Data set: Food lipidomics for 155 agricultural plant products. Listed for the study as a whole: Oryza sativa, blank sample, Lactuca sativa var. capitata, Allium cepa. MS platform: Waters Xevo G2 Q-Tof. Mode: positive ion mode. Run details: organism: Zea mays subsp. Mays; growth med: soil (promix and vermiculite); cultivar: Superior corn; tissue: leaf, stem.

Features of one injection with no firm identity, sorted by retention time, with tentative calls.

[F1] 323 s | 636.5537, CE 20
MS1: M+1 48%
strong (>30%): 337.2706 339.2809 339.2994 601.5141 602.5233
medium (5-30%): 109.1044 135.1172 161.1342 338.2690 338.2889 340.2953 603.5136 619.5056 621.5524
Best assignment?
The ion is C39H74NO5+. This scan alone may not settle the call.

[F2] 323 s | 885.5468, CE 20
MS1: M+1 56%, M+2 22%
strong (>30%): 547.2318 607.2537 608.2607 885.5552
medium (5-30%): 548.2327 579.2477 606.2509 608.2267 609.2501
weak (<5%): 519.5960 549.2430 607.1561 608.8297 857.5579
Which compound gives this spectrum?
C55H73N4O6+; most likely C55H72N4O6 as [M+H]+. No structure assigned. Class: Tetrapyrroles and derivatives.
Candidates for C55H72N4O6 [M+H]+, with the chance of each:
- C=CC1=C(C)C2=NC1=CC1=NC(=C(CC)C1=CO)C=c1[nH]c3c(c1C)C(=O)C(C(=O)OC)C=3C1=NC(=C2)C(C)C1CCC(=O)OCC=C(C)CCCC(C)CCCC(C)CCCC(C)C (0.30)
- C=CC1=C(C)C2=NC1=CC1=NC(=CC3=NC4=C(C5=NC(=C2)C(C)C5CCC(=O)OCC=C(C)CCCC(C)CCCC(C)CCCC(C)C)C(O)(C(=O)OC)C(=O)C4=C3C)C(CC)=C1C (0.07)
- C=CC1=C2C=C3N=C(C=c4[nH]c5c(c4C)C(=O)C(C(=O)OC)C=5C4=NC(=CC(=N2)C1=CO)C(C)C4CCC(=O)OCC=C(C)CCCC(C)CCCC(C)CCCC(C)C)C(CC)=C3C (0.04)
- something else (0.59)

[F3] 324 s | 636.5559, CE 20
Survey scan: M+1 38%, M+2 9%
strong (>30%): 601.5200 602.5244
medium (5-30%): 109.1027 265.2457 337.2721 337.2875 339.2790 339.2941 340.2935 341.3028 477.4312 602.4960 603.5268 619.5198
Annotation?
Losses from the precursor: H2O + NH3 to 601.5200. Ion formula probably C39H74NO5+. This scan alone may not settle the call.

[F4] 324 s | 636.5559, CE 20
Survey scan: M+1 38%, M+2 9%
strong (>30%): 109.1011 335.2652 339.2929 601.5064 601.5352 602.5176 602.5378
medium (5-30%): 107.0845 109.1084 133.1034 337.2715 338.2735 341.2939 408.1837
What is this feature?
Assigned ions: 602.5176 C38H68NO4+, 109.1011 C8H13+. Ion formula probably C39H74NO5+.

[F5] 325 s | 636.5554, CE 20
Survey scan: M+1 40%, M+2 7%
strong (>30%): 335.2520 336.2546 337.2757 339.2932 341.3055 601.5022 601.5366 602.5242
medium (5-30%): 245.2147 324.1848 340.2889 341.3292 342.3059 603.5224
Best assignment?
Ion formula probably C39H74NO5+. Class: Glycerolipids.

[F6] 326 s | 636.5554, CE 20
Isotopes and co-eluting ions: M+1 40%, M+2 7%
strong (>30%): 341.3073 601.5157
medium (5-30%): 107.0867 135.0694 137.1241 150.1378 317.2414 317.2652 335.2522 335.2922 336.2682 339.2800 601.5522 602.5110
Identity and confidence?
The ion is C39H74NO5+. Class: Glycerolipids. This scan alone may not settle the call.

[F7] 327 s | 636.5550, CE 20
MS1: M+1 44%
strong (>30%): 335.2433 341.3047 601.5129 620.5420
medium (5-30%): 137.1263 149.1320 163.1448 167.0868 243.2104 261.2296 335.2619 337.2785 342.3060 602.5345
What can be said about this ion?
The ion is C39H74NO5+. This scan alone may not settle the call.

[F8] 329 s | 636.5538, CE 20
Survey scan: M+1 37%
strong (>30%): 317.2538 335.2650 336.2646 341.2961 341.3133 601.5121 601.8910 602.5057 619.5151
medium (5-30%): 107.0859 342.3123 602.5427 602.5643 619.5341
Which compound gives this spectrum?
The ion is C39H74NO5+. This scan alone may not settle the call. Some main peaks are unassigned, so the spectrum may be mixed.

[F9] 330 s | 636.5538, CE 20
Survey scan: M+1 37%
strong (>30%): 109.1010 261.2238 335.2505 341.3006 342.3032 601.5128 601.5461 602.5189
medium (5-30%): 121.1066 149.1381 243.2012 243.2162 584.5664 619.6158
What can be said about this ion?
The ion is C39H74NO5+. This scan alone may not settle the call.

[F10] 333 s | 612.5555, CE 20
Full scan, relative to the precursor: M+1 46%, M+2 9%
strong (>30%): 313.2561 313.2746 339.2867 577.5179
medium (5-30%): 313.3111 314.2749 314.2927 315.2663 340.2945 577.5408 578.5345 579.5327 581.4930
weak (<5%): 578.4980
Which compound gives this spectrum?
Losses from the precursor: H2O + NH3 to 577.5179. The ion is C37H74NO5+. This scan alone may not settle the call.

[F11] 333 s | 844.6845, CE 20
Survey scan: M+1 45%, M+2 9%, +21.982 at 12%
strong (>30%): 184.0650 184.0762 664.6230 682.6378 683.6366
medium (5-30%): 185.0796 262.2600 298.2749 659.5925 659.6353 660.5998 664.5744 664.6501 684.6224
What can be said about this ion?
Losses from the precursor: C6H10O5 to 682.6378, C6H12O6 to 664.6230. Formula: undetermined. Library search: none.

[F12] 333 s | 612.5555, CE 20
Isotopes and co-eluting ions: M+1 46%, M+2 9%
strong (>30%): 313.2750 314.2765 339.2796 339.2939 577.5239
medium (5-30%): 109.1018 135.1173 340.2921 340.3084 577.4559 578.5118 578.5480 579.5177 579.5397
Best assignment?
The ion is C37H74NO5+. This scan alone may not settle the call.

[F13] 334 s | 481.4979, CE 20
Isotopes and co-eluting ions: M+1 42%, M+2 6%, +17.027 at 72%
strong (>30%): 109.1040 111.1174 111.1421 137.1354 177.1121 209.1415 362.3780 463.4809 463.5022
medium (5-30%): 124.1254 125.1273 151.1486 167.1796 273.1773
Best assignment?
Low-mass fragments fit 167.1796 C12H23+, 151.1486 C11H19+, 111.1174 C8H15+. Formula: undetermined. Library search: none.

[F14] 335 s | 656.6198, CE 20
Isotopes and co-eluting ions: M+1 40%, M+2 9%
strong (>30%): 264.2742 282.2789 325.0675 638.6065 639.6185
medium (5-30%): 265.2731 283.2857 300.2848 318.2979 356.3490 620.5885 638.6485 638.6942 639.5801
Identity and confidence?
Fragment formulas: 638.6065 C40H80NO4+, 282.2789 C18H36NO+. Ion formula probably C40H82NO5+. Class: Sphingolipids.

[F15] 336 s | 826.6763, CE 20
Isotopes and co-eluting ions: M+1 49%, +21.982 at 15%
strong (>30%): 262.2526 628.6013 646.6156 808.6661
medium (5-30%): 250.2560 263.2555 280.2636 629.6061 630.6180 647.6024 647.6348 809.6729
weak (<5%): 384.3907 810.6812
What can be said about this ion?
Losses from the precursor: H2O to 808.6661, C6H12O6 to 646.6156. Tentatively the lipid HexCer 42:2;O3 (C48H91NO9, [M+H]+).

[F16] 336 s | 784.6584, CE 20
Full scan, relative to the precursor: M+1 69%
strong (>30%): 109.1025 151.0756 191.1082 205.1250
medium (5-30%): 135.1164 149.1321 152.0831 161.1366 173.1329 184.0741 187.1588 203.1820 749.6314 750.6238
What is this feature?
Low-mass fragments fit 173.1329 C13H17+, 149.1321 C11H17+, 135.1164 C10H15+. Formula: undetermined. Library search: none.

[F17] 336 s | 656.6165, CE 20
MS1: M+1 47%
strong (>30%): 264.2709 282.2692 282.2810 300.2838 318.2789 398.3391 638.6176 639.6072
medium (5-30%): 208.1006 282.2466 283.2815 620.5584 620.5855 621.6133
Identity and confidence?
Ion formula probably C40H82NO5+. This scan alone may not settle the call. Some main peaks are unassigned, so the spectrum may be mixed.

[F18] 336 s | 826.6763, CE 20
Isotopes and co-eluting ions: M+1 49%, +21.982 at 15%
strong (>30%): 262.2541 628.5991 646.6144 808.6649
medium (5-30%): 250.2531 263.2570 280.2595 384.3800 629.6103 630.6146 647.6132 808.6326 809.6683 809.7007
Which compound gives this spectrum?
Losses from the precursor: C6H12O6 to 646.6144. Fragments: 808.6649 C48H90NO8+, 646.6144 C42H80NO3+, 262.2541 C18H32N+. Tentatively the lipid HexCer 42:2;O3 (C48H91NO9, [M+H]+).

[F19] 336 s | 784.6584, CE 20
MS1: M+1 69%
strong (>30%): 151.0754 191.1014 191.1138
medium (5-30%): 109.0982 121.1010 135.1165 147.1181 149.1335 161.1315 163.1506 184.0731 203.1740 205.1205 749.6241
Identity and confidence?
Losses from the precursor: H2O + NH3 to 749.6241. Low-mass fragments fit 135.1165 C10H15+, 121.1010 C9H13+. Formula: undetermined. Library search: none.

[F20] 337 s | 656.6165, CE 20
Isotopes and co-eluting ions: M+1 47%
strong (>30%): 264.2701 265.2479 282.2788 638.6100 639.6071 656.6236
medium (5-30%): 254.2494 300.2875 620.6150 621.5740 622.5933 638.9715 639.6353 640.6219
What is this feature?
Losses from the precursor: H2O to 638.6100. C40H82NO5+; most likely C40H81NO5 as [M+H]+. No structure assigned. Class: Sphingolipids.

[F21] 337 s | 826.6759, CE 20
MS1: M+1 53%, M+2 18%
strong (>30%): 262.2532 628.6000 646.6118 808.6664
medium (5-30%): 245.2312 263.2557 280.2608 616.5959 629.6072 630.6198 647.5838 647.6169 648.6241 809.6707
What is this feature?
Losses from the precursor: H2O to 808.6664. Tentatively the lipid HexCer 42:2;O3 (C48H91NO9, [M+H]+).

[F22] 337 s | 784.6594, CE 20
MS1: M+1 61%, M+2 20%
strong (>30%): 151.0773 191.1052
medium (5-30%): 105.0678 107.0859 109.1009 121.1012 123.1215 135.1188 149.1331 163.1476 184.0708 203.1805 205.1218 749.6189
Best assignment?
Low-mass fragments fit 163.1476 C12H19+, 109.1009 C8H13+, 107.0859 C8H11+. Formula: undetermined. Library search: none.

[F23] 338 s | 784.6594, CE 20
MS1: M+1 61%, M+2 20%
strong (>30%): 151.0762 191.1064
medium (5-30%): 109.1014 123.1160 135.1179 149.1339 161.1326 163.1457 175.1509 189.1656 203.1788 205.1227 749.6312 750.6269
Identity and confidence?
C53H86NO3+; most likely C53H82O3 as [M+NH4]+. No structure assigned.

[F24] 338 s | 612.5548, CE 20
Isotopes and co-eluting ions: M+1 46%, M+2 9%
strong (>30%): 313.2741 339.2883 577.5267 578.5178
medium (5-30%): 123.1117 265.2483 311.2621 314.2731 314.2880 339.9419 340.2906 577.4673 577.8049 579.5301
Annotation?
The ion is C37H74NO5+. Class: Glycerolipids. This scan alone may not settle the call.

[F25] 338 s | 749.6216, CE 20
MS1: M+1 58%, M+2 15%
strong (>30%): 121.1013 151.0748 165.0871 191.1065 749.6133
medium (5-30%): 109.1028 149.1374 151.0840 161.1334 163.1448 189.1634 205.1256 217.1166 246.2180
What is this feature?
Low-mass fragments fit 161.1334 C12H17+, 121.1013 C9H13+. Formula: undetermined. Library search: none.

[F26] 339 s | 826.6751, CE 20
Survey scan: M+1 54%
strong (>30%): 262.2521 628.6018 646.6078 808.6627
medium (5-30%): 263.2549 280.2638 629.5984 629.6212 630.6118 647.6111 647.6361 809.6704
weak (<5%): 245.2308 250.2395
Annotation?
Peaks explained: 808.6627 C48H90NO8+, 262.2521 C18H32N+. Tentatively the lipid HexCer 42:2;O3 (C48H91NO9, [M+H]+).

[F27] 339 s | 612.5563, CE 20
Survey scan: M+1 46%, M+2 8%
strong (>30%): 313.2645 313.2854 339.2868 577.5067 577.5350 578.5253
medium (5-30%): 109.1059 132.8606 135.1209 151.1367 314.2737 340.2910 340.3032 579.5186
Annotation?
The ion is C37H74NO5+. This scan alone may not settle the call.

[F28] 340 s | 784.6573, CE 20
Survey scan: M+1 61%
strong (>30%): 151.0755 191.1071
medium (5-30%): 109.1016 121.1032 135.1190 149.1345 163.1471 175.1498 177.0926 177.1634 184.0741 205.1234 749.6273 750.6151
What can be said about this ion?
C53H86NO3+; most likely C53H82O3 as [M+NH4]+. No structure assigned.

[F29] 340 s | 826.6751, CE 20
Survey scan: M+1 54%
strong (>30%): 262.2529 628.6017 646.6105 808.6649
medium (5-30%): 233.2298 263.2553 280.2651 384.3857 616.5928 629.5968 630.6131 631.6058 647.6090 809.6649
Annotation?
Losses from the precursor: H2O to 808.6649. Tentatively the lipid HexCer 42:2;O3 (C48H91NO9, [M+H]+).
